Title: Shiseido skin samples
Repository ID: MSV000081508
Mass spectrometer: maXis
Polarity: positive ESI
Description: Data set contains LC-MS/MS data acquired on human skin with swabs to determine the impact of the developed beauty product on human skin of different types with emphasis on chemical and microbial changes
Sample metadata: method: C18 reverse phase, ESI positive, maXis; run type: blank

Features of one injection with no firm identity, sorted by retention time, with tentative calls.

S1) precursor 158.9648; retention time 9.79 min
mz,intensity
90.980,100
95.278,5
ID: Likely salt cluster ion: C2H2O4Na3+. A better scan would help confirm this. Estimated probability 0.92.

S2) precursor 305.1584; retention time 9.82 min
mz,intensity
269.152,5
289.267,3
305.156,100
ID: Ion formula C12H26NaO7+; adduct and structure open. Another ion of the same compound would help confirm this.

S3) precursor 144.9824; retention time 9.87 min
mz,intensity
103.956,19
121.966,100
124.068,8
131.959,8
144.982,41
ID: Reads as inorganic or metal-containing ion. Estimated probability 0.80.

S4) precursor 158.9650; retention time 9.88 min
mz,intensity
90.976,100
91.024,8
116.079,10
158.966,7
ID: Likely salt cluster ion: C2H2O4Na3+. A better scan would help confirm this. Estimated probability 0.95.

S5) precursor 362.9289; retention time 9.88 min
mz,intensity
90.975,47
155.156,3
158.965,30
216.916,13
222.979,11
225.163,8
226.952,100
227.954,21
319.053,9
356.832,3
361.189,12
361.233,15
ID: Reads as inorganic or metal-containing ion. Estimated probability 0.80.

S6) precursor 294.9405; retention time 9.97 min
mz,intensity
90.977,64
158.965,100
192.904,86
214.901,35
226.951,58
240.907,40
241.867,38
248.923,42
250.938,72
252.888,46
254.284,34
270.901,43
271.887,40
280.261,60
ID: Likely salt cluster ion: C4H4O8Na5+. A better scan would help confirm this. Estimated probability 0.94.

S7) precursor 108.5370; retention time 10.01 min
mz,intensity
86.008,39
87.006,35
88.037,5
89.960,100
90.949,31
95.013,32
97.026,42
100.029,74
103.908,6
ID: Reads as inorganic or metal-containing ion. A better scan would help confirm this. Estimated probability 0.78.

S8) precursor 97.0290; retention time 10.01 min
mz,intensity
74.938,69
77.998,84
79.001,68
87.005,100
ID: Tentative composition C5H5O2+. A better scan would help confirm this.

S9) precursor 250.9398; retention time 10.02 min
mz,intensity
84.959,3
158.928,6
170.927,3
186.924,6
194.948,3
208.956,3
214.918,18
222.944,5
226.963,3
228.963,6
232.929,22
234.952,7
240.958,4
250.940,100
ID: Reads as inorganic or metal-containing ion. Estimated probability 0.80.

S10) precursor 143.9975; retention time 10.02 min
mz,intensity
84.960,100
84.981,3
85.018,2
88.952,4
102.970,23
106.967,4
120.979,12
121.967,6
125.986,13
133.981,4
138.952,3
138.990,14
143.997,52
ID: Reads as inorganic or metal-containing ion. Estimated probability 0.80.
